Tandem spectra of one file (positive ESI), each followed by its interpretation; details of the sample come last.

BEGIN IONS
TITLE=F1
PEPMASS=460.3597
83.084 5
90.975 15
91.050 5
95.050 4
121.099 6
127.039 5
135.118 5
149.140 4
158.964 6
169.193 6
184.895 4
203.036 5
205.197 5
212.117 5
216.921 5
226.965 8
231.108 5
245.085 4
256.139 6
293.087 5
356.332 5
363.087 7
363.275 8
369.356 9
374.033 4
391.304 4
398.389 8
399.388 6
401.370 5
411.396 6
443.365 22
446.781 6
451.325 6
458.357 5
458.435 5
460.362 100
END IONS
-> By mass alone: 169.193 C12H25+, 149.140 C5H17N4O+, 135.118 C10H15+. Retention 522 s.

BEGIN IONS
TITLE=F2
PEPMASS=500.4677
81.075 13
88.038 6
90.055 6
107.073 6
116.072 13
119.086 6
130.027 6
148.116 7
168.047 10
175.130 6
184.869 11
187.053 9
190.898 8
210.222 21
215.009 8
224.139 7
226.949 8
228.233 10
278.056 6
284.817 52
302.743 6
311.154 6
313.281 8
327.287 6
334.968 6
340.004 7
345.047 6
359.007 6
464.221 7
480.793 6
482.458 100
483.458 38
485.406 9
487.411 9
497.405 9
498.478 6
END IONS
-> Losses from the precursor: H2O to 482.458. By mass alone: 119.086 C9H11+, 116.072 C5H10NO2+, 90.055 C3H8NO2+, 88.038 C3H6NO2+. Retention 513 s.

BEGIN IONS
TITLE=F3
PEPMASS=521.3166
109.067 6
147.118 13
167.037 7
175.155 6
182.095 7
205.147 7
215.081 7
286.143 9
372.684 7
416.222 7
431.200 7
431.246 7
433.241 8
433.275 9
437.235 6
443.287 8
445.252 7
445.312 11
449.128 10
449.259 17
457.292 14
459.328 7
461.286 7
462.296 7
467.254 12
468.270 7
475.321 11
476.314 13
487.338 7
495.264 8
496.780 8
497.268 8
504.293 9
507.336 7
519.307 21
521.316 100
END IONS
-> Ion formula probably C29H45O8+. This scan alone may not settle the call. Retention 311 s.

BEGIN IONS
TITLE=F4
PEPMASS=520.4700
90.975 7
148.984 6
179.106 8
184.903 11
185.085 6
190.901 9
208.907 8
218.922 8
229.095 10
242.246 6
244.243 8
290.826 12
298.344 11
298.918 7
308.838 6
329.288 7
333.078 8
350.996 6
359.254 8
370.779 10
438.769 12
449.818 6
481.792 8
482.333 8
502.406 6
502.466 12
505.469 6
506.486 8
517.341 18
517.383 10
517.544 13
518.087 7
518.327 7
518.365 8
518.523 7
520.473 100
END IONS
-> Ion formula C31H63NNaO3+; adduct and structure open. This ion alone may not settle the call. Retention 543 s.

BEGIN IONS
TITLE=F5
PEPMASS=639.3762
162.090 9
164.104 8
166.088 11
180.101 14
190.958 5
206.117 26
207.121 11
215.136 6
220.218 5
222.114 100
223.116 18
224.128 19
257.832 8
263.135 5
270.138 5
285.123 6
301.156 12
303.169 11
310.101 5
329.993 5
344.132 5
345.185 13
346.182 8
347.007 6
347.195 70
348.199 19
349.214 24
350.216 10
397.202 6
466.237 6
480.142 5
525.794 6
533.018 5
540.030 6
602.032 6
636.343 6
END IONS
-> Ion formula probably C35H51N4O7+. Confidence 0.59. Retention 253 s.
Peak assignments: 164.104 = C5H14N3O3+ | 206.117 = C12H16NO2+ | 222.114 = C12H16NO3+ | 224.128 = C12H18NO3+ | 263.135 = C9H19N4O5+ | 285.123 = C16H17N2O3+ | 346.182 = C23H24NO2+ | 397.202 = C24H29O5+ | 466.237 = C26H32N3O5+ loss of C9H19NO2

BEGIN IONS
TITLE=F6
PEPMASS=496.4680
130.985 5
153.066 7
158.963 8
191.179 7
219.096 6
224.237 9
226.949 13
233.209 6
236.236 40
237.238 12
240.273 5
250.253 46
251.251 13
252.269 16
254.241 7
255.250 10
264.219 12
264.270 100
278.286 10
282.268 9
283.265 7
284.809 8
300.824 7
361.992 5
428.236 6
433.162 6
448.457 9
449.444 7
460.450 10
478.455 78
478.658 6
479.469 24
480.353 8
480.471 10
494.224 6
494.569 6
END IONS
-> Likely formula C31H61NO3 ([M+H]+, ion C31H62NO3+). This scan alone may not settle the call. Confidence 0.78. Retention 535 s.
Peak assignments: 191.179 = C14H23+ | 224.237 = C15H30N+ | 233.209 = C13H29O3+ | 236.236 = C16H30N+ | 250.253 = C17H32N+ | 252.269 = C17H34N+ | 264.270 = C18H34N+ | 278.286 = C19H36N+ | 283.265 = C18H35O2+ | 448.457 = C30H58NO+ loss of CH4O2 | 460.450 = C31H58NO+ loss of 2 H2O

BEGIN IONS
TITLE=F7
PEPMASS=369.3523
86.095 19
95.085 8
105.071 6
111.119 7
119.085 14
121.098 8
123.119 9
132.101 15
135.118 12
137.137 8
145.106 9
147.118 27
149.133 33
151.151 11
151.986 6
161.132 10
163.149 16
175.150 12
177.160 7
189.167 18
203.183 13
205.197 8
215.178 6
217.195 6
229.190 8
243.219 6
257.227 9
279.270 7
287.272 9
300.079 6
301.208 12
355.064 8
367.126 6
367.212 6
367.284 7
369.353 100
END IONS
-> By mass alone: 163.149 C12H19+, 135.118 C10H15+, 111.119 C8H15+, 86.095 C5H12N+. Retention 448 s.

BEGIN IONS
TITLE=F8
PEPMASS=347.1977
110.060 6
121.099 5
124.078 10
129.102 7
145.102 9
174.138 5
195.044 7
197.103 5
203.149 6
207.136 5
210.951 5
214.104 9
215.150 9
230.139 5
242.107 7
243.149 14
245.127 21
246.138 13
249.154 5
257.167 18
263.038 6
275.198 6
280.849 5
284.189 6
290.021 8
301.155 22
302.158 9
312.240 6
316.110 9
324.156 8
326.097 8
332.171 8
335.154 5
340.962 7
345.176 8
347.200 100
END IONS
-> Candidate ion formulas, none certain: C19H27N2O4+ (55% of fragment height). Losses from the precursor: C2H6O to 301.155. Retention 229 s.

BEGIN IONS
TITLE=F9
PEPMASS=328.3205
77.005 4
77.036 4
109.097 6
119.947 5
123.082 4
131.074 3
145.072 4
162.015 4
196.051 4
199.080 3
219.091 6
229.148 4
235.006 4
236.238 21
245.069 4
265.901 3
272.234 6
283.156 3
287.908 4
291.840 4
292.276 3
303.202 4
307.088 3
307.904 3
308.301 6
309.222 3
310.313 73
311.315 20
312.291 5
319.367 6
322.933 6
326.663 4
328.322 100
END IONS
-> Ion formula probably C20H42NO2+. Confidence 0.84. Retention 348 s.
Peak assignments: 123.082 = C8H11O+ | 310.313 = C20H40NO+ loss of H2O | 312.291 = C19H38NO2+ loss of CH4 | 328.322 = C20H42NO2+ (precursor)

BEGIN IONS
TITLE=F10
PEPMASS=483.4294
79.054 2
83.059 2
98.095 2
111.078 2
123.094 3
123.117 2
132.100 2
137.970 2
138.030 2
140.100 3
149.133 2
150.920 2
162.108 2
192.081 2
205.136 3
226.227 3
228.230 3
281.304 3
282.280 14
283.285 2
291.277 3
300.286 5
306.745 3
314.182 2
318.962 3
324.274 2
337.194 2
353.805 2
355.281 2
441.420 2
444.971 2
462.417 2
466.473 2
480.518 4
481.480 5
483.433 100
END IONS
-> Losses from the precursor: C2H2O to 441.420. By mass alone: 123.117 C9H15+. Retention 539 s.

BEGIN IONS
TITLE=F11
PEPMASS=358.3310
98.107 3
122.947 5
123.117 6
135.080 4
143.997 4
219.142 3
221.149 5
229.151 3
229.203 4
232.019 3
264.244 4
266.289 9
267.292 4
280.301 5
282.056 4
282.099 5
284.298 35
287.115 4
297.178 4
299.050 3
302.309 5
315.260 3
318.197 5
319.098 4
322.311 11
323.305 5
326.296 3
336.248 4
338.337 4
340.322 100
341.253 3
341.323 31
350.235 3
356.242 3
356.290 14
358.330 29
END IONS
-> Likely formula C21H43NO3 ([M+H]+, ion C21H44NO3+). Confidence 0.79. Retention 402 s.
Peak assignments: 123.117 = C9H15+ | 135.080 = C9H11O+ | 280.301 = C19H38N+ loss of C2H6O3 | 284.298 = C18H38NO+ loss of C3H6O2 | 302.309 = C18H40NO2+ loss of C3H4O | 322.311 = C21H40NO+ loss of 2 H2O | 340.322 = C21H42NO2+ loss of H2O | 358.330 = C21H44NO3+ (precursor)

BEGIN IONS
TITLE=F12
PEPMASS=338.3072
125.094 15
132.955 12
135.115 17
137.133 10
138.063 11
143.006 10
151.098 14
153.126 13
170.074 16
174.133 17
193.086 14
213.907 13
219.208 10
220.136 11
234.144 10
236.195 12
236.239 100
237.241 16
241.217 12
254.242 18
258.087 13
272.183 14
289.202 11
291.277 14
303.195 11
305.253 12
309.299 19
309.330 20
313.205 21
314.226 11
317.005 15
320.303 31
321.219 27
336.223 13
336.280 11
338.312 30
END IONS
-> Ion formula probably C21H40NO2+. This scan alone may not settle the call. Retention 378 s.

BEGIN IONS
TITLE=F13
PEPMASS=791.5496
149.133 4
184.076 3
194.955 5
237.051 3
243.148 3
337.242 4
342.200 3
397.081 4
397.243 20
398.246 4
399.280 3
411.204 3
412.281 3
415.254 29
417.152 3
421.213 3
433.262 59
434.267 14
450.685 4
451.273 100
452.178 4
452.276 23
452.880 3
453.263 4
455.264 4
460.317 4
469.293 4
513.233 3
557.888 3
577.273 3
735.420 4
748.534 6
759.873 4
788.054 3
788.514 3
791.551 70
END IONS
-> Ion formula probably C44H81NaO8P+. This ion alone may not settle the call. Retention 370 s.

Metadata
Sample origin: Homo sapiens
Instrument: impact
Study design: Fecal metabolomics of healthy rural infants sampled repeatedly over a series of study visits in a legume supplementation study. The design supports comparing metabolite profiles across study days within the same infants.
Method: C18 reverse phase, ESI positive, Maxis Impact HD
Time: day 18
Extract: ethanol-water (9:1)
Material: feces
Clinical group: healthy
Dataset: Malawi Legume Study
MassIVE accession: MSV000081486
